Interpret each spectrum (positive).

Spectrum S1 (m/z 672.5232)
89.061[2%] [C4H9O2+]
133.085[4%] [C6H13O3+]
177.111[2%]
184.072[2%] [C9H12O4+•]
459.279[20%] [C20H43O11+]
489.352[2%]
552.434[3%] [C33H60O6+•]
613.346[2%]
655.503[2%] [C34H71O11+ (loss of NH3)]
672.525[100%] [C34H74NO11+ precursor]
ID: Likely formula C34H70O11 ([M+NH4]+, ion C34H74NO11+). Likely class: Organooxygen compounds. Elutes at 134 s.
Possible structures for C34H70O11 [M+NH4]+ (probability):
- CCCCCCCCCCCCCCOCCOCCOCCOCCOCCOCCOCCOCCOCCOCCO (0.35)
- CCCCCCCCCCCCC(C)OCCOCCOCCOCCOCCOCCOCCOCCOCCOCCO (in silico) (0.05)
- not listed (0.60)

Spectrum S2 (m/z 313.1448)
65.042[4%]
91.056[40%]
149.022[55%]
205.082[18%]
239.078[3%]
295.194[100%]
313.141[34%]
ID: Tentative composition C19H21O4+. A better scan would help confirm this. Elutes at 136 s.

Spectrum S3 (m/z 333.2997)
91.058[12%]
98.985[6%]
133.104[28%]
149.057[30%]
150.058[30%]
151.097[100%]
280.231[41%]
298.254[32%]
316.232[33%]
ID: Tentatively 2-[2-(2-tridecoxyethoxy)ethoxy]ethanol, CCCCCCCCCCCCCOCCOCCOCCO or a related isomer (C19H40O4, [M+H]+). Elutes at 136 s.

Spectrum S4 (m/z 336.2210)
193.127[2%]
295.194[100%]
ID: Candidate ion formulas, none certain: C16H34NO4S+ (67% of fragment height). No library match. Elutes at 136 s.

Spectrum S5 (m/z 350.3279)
89.060[23%]
133.086[8%]
151.096[100%] [C6H15O4+]
333.301[36%] [C19H41O4+ (loss of NH3)]
350.327[37%] [C19H44NO4+ precursor]
ID: Tentatively 2-[2-(2-tridecoxyethoxy)ethoxy]ethanol, CCCCCCCCCCCCCOCCOCCOCCO or a related isomer (C19H40O4, [M+NH4]+). Elutes at 136 s.
Possible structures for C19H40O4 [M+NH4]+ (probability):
- 2-[2-(2-tridecoxyethoxy)ethoxy]ethanol, CCCCCCCCCCCCCOCCOCCOCCO (0.51)
- not listed (0.49)

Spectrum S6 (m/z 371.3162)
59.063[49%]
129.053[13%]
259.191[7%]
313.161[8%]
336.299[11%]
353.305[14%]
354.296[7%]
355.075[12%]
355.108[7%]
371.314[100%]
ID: Tentative composition C22H43O4+. Elutes at 138 s.

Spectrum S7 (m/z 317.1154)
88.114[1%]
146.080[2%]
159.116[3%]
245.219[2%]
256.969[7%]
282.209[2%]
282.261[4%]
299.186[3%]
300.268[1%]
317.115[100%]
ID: Small ions: 159.116 C12H15+, 146.080 C6H12NO3+. No formula scored well. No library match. Elutes at 140 s.

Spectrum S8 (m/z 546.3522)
86.096[1%]
146.982[9%] [C2H5NaO4P+]
341.306[14%] [C21H41O3+]
487.280[41%] [C23H45NaO7P+ (loss of C3H9N)]
544.618[1%]
546.353[100%] [C26H54NNaO7P+ precursor]
ID: Probably LPC 18:0, C26H54NO7P, as [M+Na]+. Elutes at 141 s.

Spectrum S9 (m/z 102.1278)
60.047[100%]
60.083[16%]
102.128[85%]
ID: Tentative composition C6H16N+. Elutes at 143 s.

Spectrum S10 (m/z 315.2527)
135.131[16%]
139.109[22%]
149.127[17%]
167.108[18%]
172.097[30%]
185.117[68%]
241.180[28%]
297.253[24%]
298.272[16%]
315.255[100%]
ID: Tentatively Dibutyl sebacate, CCCCOC(=O)CCCCCCCCC(=O)OCCCC or a related isomer (C18H34O4, [M+H]+). Elutes at 146 s.

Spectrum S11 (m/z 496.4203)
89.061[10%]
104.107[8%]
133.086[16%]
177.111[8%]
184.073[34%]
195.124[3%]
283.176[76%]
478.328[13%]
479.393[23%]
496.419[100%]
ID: Losses from the precursor: NH3 to 479.393. Small ions: 104.107 C5H14NO+, 89.061 C4H9O2+. No formula scored well. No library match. Elutes at 146 s.

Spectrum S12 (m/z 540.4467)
89.061[5%]
133.086[11%]
177.112[5%]
221.139[2%]
239.149[2%]
283.175[2%]
327.202[50%] [C14H31O8+]
505.426[3%]
523.420[13%] [C28H59O8+ (loss of NH3)]
540.449[100%] [C28H62NO8+ precursor]
ID: Likely formula C28H58O8 ([M+NH4]+, ion C28H62NO8+). Elutes at 147 s.
Possible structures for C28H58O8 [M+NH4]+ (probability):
- CCCCCCCCCCCCCCOCCOCCOCCOCCOCCOCCOCCO (0.26)
- CCCCCCCCCCCCC(C)OCCOCCOCCOCCOCCOCCOCCO (in silico) (0.06)
- not listed (0.68)

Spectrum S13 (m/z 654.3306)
337.024[4%]
393.086[4%] [C15H23O8P2+]
469.118[3%]
525.180[13%] [C25H35O8P2+]
581.242[34%] [C29H43O8P2+ (loss of C4H11N)]
637.304[100%] [C33H51O8P2+ (loss of NH3)]
654.331[14%] [C33H54NO8P2+ precursor]
ID: [M+NH4]+ of C33H50O8P2; best candidate, uncertain: CC(C)(C)c1ccc(OP2(=O)OCC3(CO2)COP(=O)(Oc2ccc(C(C)(C)C)cc2C(C)(C)C)OC3)c(C(C)(C)C)c1. Elutes at 155 s.
Possible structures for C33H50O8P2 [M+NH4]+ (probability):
- CC(C)(C)c1ccc(OP2(=O)OCC3(CO2)COP(=O)(Oc2ccc(C(C)(C)C)cc2C(C)(C)C)OC3)c(C(C)(C)C)c1 (0.63)
- not listed (0.37)

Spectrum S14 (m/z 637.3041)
337.024[7%]
393.087[7%] [C15H23O8P2+]
469.118[5%] [C21H27O8P2+]
525.181[22%] [C25H35O8P2+]
581.243[67%] [C29H43O8P2+ (loss of C4H8)]
637.305[100%] [C33H51O8P2+ precursor]
ID: Tentative composition C33H51O8P2+. Another ion of the same compound would help confirm this. Elutes at 156 s.

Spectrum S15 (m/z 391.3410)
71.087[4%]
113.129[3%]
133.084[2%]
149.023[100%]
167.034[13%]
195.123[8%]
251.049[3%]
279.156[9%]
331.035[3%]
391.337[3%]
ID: Composition C22H47O5+; not identified further. Another ion of the same compound would help confirm this. Elutes at 158 s.

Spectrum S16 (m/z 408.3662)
89.061[15%]
133.087[19%]
149.023[3%]
151.097[3%]
177.112[7%]
195.123[100%] [C8H19O5+]
391.343[81%] [C22H47O5+ (loss of NH3)]
408.368[65%] [C22H50NO5+ precursor]
ID: Tentatively 2-[2-[2-(2-tetradecoxyethoxy)ethoxy]ethoxy]ethanol, CCCCCCCCCCCCCCOCCOCCOCCOCCO or a related isomer (C22H46O5, [M+NH4]+). Elutes at 158 s.
Possible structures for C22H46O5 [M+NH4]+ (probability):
- 2-[2-[2-(2-tetradecoxyethoxy)ethoxy]ethoxy]ethanol, CCCCCCCCCCCCCCOCCOCCOCCOCCO (0.51)
- not listed (0.49)

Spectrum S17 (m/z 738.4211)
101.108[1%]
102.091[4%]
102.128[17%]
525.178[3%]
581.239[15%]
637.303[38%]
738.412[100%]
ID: Small ions: 102.128 C6H16N+. Candidate ion formulas, none certain: C42H60NO10+ (95% of fragment height). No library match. Elutes at 160 s.

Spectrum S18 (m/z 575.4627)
279.154[3%]
280.163[3%]
389.339[6%] [C26H45O2+]
403.359[13%] [C27H47O2+]
461.355[5%]
475.373[3%]
521.437[5%] [C36H57O2+ (loss of 3 H2O)]
539.442[5%] [C36H59O3+ (loss of 2 H2O)]
557.458[43%] [C36H61O4+ (loss of H2O)]
575.467[100%] [C36H63O5+ precursor]
ID: Tentative composition C36H63O5+. Another ion of the same compound would help confirm this. Elutes at 161 s.

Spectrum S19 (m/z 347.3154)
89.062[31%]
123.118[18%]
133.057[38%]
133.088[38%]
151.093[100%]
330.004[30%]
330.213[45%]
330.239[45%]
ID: Tentative composition C20H43O4+. Elutes at 163 s.

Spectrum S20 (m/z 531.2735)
119.086[56%] [C9H11+]
133.064[12%] [C9H9O+]
135.080[2%]
235.148[3%] [C18H19+]
243.102[2%] [C15H15O3+]
263.127[10%] [C15H19O4+]
307.117[6%] [C16H19O6+]
397.200[14%] [C24H29O5+]
411.179[10%] [C24H27O6+]
531.274[100%] [C33H39O6+ precursor]
ID: Tentative composition C33H39O6+. Another ion of the same compound would help confirm this. Elutes at 166 s.

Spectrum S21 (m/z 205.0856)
65.040[6%] [C5H5+]
93.036[11%]
121.033[5%]
148.108[4%]
149.024[100%] [C8H5O3+ (loss of C4H8)]
174.127[3%]
188.070[6%]
205.082[3%]
205.089[12%]
ID: Composition C12H13O3+; not identified further. Likely class: Benzene and substituted derivatives. A better scan would help confirm this. Elutes at 173 s.

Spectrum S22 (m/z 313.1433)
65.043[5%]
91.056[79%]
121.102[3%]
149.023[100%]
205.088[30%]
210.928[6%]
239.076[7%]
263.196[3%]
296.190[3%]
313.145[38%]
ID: Composition C19H21O4+; not identified further. A better scan would help confirm this. Elutes at 173 s.

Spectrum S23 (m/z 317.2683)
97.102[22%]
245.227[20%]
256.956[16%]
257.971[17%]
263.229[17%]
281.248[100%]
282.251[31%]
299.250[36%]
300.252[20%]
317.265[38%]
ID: Likely formula C18H36O4 ([M+H]+, ion C18H37O4+). Elutes at 174 s.

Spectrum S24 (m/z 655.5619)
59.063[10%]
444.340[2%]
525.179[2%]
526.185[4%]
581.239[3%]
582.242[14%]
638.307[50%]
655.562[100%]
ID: Composition C38H75N2O6+; not identified further. Another ion of the same compound would help confirm this. Elutes at 175 s.

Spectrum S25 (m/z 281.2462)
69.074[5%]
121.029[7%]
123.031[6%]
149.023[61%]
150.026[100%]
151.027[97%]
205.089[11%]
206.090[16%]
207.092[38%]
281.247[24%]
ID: Tentative composition C18H33O2+. Possibly formed in the source. Some main peaks are unassigned, so the spectrum may be mixed. Elutes at 176 s.

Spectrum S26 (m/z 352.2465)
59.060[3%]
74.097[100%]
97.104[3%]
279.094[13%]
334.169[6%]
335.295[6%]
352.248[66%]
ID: Small ions: 74.097 C4H12N+. Candidate ion formulas, none certain: C20H34NO4+ (41% of fragment height). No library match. Elutes at 176 s.

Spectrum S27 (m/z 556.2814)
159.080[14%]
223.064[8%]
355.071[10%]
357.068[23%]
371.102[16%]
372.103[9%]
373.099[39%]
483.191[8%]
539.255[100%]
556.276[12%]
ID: Losses from the precursor: NH3 to 539.255. Candidate ion formulas, none certain: C30H42N3O5S+ (78% of fragment height). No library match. Elutes at 177 s.

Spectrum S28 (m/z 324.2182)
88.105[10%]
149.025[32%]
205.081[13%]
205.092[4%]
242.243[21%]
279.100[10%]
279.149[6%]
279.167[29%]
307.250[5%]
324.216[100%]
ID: Tentative composition C18H30NO4+. A better scan would help confirm this. Elutes at 178 s.

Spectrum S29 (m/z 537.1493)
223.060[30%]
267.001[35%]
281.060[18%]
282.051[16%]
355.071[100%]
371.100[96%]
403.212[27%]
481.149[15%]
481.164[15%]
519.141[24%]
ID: Reads as siloxane background ion. A better scan would help confirm this. Elutes at 179 s.

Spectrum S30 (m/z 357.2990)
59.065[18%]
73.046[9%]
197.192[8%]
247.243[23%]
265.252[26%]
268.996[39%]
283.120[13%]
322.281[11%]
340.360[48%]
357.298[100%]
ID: Composition C21H41O4+; not identified further. A better scan would help confirm this. Elutes at 181 s.

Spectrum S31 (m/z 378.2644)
83.084[7%]
100.112[100%] [C6H14N+]
211.206[11%] [C14H27O+]
255.973[9%]
256.967[6%]
279.093[6%]
293.185[12%]
343.220[15%]
361.309[14%]
378.261[97%] [C22H36NO4+ precursor]
ID: Tentative composition C22H36NO4+. A better scan would help confirm this. Elutes at 181 s.

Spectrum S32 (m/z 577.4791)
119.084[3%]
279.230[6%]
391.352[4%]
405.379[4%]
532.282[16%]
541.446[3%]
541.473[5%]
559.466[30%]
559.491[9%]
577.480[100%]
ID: Tentative composition C36H65O5+. A better scan would help confirm this. Elutes at 182 s.

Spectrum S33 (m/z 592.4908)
277.210[5%]
279.232[12%] [C18H31O2+]
403.355[10%] [C27H47O2+]
415.344[4%]
521.444[12%] [C32H59NO4+•]
539.438[15%]
557.457[79%] [C36H61O4+ (loss of H2O + NH3)]
574.459[3%]
575.318[6%]
575.465[100%] [C36H63O5+ (loss of NH3)]
ID: Likely formula C36H62O5 ([M+NH4]+, ion C36H66NO5+). Elutes at 183 s.

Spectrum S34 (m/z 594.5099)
279.229[10%]
391.345[8%]
405.372[5%] [C27H49O2+]
463.370[4%]
523.446[8%]
541.458[22%] [C36H61O3+ (loss of 2 H2O + NH3)]
559.472[100%] [C36H63O4+ (loss of H2O + NH3)]
576.467[4%]
577.483[63%] [C36H65O5+ (loss of NH3)]
594.509[25%] [C36H68NO5+ precursor]
ID: Likely formula C36H64O5 ([M+NH4]+, ion C36H68NO5+). Elutes at 183 s.

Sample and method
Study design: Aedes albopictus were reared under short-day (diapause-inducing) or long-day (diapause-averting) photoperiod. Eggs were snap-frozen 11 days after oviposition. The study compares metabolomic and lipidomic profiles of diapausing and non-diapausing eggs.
Method: QTOF positive mode
Material: pooled human plasma standard
Run type: standard
Study: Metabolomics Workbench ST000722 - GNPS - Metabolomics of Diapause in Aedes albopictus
Keywords: Metabolomics Workbench, ST000722, MS analysis
